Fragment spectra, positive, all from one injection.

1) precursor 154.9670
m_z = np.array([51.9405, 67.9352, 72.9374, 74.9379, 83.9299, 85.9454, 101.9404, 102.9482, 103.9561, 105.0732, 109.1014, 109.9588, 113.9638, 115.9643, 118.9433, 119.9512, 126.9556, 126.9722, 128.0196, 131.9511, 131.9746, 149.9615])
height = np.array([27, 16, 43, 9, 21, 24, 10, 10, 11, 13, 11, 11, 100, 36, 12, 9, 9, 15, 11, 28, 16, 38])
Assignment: Reads as inorganic or metal-containing ion. Elutes at 0.5 min.

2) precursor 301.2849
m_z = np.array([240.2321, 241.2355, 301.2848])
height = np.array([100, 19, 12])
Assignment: Likely lauramidopropyl dimethylamine oxide, CCCCCCCCCCCC(=O)NCCC[N+](C)(C)[O-] or a close isomer (C17H36N2O2, [M+H]+). Class: Fatty Acyls. Elutes at 5.0 min.
Assigned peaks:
m/z 301.2848 C17H37N2O2+ precursor
m/z 240.2321 C15H30NO+ (loss of C2H7NO)
Structure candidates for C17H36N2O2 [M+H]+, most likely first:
lauramidopropyl dimethylamine oxide, CCCCCCCCCCCC(=O)NCCC[N+](C)(C)[O-]: 0.76
something else: 0.24

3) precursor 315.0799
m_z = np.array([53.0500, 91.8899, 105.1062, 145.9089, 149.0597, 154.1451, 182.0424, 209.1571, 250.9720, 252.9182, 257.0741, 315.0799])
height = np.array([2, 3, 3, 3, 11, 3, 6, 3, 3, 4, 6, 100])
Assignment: [M+Na]+ of C10H16N2O8; best candidate, uncertain: EDTA, O=C(O)CN(CCN(CC(=O)O)CC(=O)O)CC(=O)O. Elutes at 0.7 min.

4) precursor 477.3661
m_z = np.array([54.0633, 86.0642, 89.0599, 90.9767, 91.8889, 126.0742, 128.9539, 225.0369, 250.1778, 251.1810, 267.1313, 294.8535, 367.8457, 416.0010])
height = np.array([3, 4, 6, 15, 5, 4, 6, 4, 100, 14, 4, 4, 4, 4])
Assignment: [2M+Na]+ of C13H25NO2; a weak lead is 13-aminotridec-8-enoic acid, NCCCCC=CCCCCCCC(=O)O or something close to it. Another ion of the same compound would help confirm this. Elutes at 5.2 min.
Assigned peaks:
m/z 267.1313 C11H20N2NaO4+
m/z 250.1778 C13H25NNaO2+

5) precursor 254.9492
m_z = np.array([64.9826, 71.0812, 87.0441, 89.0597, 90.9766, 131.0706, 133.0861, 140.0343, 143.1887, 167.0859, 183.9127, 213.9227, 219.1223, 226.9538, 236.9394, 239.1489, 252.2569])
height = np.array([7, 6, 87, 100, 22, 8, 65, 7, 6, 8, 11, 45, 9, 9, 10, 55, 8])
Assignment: Precursor loses H2O to 236.9394. No formula scored well. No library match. Elutes at 9.2 min.

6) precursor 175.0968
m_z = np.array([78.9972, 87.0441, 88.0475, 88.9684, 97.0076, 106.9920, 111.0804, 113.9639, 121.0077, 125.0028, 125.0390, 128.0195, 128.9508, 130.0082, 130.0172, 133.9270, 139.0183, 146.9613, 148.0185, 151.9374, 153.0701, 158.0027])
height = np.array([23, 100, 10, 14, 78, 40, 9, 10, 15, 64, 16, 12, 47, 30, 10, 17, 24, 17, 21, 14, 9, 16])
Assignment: Tentative composition C8H15O4+. The call may need more than this one scan. Some main peaks are unassigned, so the spectrum may be mixed. Elutes at 0.8 min.

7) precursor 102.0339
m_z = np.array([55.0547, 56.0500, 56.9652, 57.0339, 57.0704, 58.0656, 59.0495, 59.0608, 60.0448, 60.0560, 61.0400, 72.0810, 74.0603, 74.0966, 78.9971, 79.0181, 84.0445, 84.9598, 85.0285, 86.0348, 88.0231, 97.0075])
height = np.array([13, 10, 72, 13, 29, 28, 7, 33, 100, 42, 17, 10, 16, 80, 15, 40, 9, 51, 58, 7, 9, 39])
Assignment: No formula scored well. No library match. Elutes at 9.7 min.

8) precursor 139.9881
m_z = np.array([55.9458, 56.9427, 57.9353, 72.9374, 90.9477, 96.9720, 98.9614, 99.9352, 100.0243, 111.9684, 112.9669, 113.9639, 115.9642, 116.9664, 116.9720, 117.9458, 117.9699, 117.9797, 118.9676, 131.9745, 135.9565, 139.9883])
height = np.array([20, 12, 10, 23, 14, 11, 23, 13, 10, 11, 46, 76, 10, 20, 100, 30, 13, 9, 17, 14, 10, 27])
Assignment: Reads as inorganic or metal-containing ion. Elutes at 0.6 min.

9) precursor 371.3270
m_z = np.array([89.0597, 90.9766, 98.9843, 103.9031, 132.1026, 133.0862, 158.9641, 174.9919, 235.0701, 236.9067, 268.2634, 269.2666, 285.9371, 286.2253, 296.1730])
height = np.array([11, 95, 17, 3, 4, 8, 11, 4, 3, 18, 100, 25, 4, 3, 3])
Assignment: The ion is C21H43N2O3+. Some main peaks are unassigned, so the spectrum may be mixed. Elutes at 5.6 min.

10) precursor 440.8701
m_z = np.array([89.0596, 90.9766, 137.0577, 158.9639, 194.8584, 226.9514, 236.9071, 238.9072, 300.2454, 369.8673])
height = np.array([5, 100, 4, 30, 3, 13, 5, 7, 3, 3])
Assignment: Reads as inorganic or metal-containing ion. Elutes at 6.8 min.

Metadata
MS platform: Q Exactive
Study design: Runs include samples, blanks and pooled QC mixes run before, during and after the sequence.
Project: Laboratory UC Berkeley Metabolomics
Repository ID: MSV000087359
